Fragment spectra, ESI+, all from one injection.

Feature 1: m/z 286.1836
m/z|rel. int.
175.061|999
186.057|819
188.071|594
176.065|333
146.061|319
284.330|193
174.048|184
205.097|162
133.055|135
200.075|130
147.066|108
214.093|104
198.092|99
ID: Ion C18H24NO2+, likely [M+H]+ of C18H23NO2; structure open. tR 7.6 min.

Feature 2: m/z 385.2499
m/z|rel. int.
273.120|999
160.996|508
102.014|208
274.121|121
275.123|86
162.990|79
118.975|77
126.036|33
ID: Ion C19H37N4S2+, likely [M+H]+ of C19H36N4S2; structure open. tR 7.2 min.
Structure candidates for C19H36N4S2 [M+H]+, most likely first: 6-(dioctylamino)-1H-1,3,5-triazine-2,4-dithione, CCCCCCCCN(CCCCCCCC)c1nc(=S)[nH]c(=S)[nH]1, p=0.10 | 6-[bis(2-ethylhexyl)amino]-1H-1,3,5-triazine-2,4-dithione, CCCCC(CC)CN(CC(CC)CCCC)c1nc(=S)[nH]c(=S)[nH]1, p=0.06 | none of these, p=0.84
Fragment ions: m/z 118.975 C2H3N2S2+ | m/z 273.120 C11H21N4S2+

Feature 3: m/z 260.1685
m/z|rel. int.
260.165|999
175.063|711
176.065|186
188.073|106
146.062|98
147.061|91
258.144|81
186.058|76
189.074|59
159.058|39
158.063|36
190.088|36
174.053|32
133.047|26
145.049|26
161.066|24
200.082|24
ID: Likely calcium adduct ion: CaC15H26N+. A better scan would help confirm this. tR 7.2 min.

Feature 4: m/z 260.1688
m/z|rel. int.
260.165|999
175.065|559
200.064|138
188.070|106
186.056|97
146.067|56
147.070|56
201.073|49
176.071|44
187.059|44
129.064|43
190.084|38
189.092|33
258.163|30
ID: Likely calcium adduct ion: CaC15H26N+. tR 7.1 min.

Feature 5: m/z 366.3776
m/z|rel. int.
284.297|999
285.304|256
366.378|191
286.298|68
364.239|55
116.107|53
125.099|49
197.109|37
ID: Ion formula probably C24H48NO+. tR 7.3 min.
Fragment ions: m/z 116.107 C6H14NO+ | m/z 284.297 C18H38NO+

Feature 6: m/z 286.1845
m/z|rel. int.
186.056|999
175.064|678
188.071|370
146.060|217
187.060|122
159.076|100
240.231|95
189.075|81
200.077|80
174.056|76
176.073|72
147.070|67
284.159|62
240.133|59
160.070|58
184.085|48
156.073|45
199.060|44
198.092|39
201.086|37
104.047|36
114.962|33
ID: Likely calcium adduct ion: CaC17H28N+. tR 7.0 min.

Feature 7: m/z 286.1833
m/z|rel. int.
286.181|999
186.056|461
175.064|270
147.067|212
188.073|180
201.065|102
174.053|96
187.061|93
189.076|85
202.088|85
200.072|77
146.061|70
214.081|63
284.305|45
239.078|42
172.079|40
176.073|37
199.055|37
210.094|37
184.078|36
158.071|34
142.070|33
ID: Likely calcium adduct ion: CaC15H29NNa+. tR 6.7 min.

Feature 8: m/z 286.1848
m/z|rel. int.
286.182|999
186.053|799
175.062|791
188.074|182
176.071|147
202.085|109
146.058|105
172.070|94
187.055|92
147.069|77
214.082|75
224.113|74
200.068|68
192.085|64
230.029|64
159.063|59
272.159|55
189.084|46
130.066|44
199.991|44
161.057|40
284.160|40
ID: Likely calcium adduct ion: CaC15H29NNa+. tR 6.8 min.

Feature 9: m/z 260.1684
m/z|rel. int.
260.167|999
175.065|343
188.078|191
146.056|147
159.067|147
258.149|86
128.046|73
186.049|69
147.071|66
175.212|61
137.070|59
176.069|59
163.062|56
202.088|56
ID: Likely calcium adduct ion: CaC15H26N+. A better scan would help confirm this. tR 6.6 min.

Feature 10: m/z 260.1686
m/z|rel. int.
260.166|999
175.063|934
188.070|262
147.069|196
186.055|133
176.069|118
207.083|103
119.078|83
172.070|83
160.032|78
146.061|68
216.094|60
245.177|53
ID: Ion C16H22NO2+, likely [M+H]+ of C16H21NO2; structure open. tR 7.7 min.
Structure candidates for C16H21NO2 [M+H]+, most likely first: 2-heptyl-3-hydroxy-4(1H)-Quinolone, CCCCCCCc1nc2ccccc2c(O)c1O, p=0.25 | none of these, p=0.75
Fragment ions: m/z 146.061 C9H8NO+ | m/z 188.070 C11H10NO2+ | m/z 260.166 C16H22NO2+ precursor

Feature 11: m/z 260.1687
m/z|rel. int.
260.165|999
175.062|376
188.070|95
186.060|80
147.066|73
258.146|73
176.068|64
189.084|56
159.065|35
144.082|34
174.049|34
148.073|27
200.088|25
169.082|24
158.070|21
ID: Likely calcium adduct ion: CaC15H26N+. A better scan would help confirm this. tR 7.0 min.

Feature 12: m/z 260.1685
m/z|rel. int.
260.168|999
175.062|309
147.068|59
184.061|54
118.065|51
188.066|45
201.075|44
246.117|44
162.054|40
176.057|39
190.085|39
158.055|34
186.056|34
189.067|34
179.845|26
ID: Likely calcium adduct ion: CaC15H26N+. A better scan would help confirm this. tR 7.4 min.

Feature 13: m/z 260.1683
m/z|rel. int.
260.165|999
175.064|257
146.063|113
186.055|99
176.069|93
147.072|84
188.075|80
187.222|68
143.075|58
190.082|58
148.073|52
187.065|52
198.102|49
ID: Likely calcium adduct ion: CaC15H26N+. A better scan would help confirm this. tR 6.8 min.

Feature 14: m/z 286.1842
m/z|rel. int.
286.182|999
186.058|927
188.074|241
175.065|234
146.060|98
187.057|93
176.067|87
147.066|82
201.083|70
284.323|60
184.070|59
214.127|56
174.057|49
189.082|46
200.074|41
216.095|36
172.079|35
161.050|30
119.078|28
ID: Likely calcium adduct ion: CaC15H29NNa+. tR 7.2 min.

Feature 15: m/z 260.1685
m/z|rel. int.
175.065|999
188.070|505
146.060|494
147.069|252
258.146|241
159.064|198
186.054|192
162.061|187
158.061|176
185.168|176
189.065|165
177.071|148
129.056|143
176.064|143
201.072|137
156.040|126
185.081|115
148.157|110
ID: Likely calcium adduct ion: CaC15H26N+. A better scan would help confirm this. tR 6.9 min.

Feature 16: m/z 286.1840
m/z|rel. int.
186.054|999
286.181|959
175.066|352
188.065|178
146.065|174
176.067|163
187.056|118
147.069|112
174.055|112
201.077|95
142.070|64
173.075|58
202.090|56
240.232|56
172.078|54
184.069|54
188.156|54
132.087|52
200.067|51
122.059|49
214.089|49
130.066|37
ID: Likely calcium adduct ion: CaC15H29NNa+. tR 7.3 min.

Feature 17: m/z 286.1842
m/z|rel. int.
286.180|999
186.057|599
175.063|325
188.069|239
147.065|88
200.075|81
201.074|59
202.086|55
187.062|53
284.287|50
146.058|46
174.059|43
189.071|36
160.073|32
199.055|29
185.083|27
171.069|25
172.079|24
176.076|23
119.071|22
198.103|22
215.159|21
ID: Likely calcium adduct ion: CaC17H28N+. tR 7.2 min.

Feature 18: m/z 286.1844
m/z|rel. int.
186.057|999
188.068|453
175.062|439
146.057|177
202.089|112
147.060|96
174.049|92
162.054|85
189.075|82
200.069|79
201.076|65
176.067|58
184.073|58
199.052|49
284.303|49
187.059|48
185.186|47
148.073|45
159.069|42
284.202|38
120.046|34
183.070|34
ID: Likely calcium adduct ion: CaC17H28N+. tR 7.0 min.

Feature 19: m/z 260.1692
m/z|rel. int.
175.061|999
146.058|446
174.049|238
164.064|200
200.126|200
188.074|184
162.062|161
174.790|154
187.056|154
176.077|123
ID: Likely calcium adduct ion: CaC15H26N+. A better scan would help confirm this. tR 7.4 min.

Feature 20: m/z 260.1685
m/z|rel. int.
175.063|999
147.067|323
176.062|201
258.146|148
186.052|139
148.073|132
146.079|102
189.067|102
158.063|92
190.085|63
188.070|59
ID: Ion C16H22NO2+, likely [M+H]+ of C16H21NO2; structure open. tR 6.7 min.
Structure candidates for C16H21NO2 [M+H]+, most likely first: 2-heptyl-3-hydroxy-4(1H)-Quinolone, CCCCCCCc1nc2ccccc2c(O)c1O, p=0.38 | none of these, p=0.62
Fragment ions: m/z 188.070 C11H10NO2+ | m/z 190.085 C11H12NO2+

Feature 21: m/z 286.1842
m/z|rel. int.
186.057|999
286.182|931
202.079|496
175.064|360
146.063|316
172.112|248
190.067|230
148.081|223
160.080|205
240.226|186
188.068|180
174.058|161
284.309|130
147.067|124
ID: Ion formula probably C18H24NO2+. A better scan would help confirm this. tR 7.5 min.

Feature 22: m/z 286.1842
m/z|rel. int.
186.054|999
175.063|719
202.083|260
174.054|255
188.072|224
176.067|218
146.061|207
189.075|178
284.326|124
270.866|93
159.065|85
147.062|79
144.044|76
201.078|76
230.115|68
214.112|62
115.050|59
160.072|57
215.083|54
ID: Likely calcium adduct ion: CaC15H29NNa+. tR 6.8 min.

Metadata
Source: Pseudomonas aeruginosa
MS platform: microTOF LC
Genotype: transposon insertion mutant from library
Extract: ethyl acetate/methanol
Strain: PA14
Project: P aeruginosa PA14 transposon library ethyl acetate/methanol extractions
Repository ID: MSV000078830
